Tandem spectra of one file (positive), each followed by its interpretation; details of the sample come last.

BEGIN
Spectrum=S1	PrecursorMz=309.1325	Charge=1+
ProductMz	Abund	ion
309.1301	14	C16H21O6+ precursor
291.1224	6	C16H19O5+ (H2O lost)
193.0492	10	C10H9O4+
169.0492	43	C8H9O4+
167.0336	6	C8H7O4+
141.0908	6	C8H13O2+
123.0801	20	C8H11O+
123.0438	100	C7H7O2+
95.0854	34	C7H11+
81.0697	9	C6H9+
END
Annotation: [M+H]+ of C16H20O6; a weak lead is 11-Hydroxycurvularin, CC1CCCC(O)CC(=O)c2c(O)cc(O)cc2CC(=O)O1 or something close to it. Confidence 0.67. RT 4.4 min.
Possible structures for C16H20O6 [M+H]+ (probability): 43% 11-Hydroxycurvularin, CC1CCCC(O)CC(=O)c2c(O)cc(O)cc2CC(=O)O1 | 4% Sumalactone D, CC(O)C1CCCCC(=O)c2c(O)cc(O)cc2CC(=O)O1 | 3% Curvulone C, CC1CCCC(CC(=O)c2c(O)cc(O)cc2CC(=O)O)O1 | 50% other

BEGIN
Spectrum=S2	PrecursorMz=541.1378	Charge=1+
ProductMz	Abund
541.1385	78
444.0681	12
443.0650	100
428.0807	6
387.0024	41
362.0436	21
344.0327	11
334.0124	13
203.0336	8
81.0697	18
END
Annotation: Low-mass fragments fit 81.0697 C6H9+. Tentative formulas, best first: C25H25N4O8S+, score 0.23. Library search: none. RT 4.4 min.

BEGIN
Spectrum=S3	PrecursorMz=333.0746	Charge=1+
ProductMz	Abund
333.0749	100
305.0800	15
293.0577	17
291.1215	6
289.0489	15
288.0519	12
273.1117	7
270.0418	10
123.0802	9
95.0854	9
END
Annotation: Tentative composition C20H13O5+. RT 4.4 min.

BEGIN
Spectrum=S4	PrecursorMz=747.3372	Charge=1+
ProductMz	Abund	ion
747.3386	100	C33H56NaO17+ precursor
585.2867	8	C27H46NaO12+
576.2330	7
575.2293	44	C24H40NaO14+
413.1766	22	C18H30NaO9+
405.1358	6	C15H26NaO11+
347.0936	5	C12H20NaO10+
173.1170	5	C9H17O3+
109.1010	7	C8H13+
91.0388	5	C3H7O3+
END
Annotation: Ion C33H56NaO17+, likely [M+Na]+ of C33H56O17; structure open. Confidence 0.78. RT 4.4 min.

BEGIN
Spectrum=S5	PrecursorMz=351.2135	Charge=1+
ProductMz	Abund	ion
351.2136	100	C18H32NaO5+ precursor
347.0793	9
291.1220	13
273.1115	9
195.0284	11
193.0492	12
167.0335	11
123.0801	36	C8H11O+
95.0853	44	C7H11+
81.0697	14	C6H9+
END
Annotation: Tentative composition C18H32NaO5+. This ion alone may not settle the call. Confidence 0.87. RT 4.5 min.

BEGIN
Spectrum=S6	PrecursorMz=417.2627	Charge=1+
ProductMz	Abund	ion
399.2535	36	C25H35O4+ (H2O lost)
381.2410	38	C25H33O3+ (2 H2O lost)
159.1164	42	C12H15+
134.0961	33
119.0853	33	C9H11+
107.0853	39	C8H11+
105.0697	32	C8H9+
95.0853	48	C7H11+
93.0697	100	C7H9+
81.0697	39	C6H9+
END
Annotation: Ion C25H37O5+, likely [M+H]+ of C25H36O5; structure open. Confidence 0.76. RT 4.5 min.

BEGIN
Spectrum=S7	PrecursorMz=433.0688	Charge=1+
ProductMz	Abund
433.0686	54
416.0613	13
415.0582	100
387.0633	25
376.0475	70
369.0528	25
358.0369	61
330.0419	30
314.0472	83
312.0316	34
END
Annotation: Probably not a sample metabolite as such: iron adduct ion, FeC18H21N2O7+. Confidence 0.57. RT 4.5 min.

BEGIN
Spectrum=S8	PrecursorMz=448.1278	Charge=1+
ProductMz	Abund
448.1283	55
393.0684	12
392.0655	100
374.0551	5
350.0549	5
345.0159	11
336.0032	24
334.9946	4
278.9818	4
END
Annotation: Likely metal adduct ion. Confidence 0.50. RT 4.5 min.

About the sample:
Source: Alternaria
Acquired on: Q Exactive
This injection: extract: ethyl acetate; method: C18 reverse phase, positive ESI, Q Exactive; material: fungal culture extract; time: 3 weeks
Project: Chemical and Genetic Fungal Diversity
Repository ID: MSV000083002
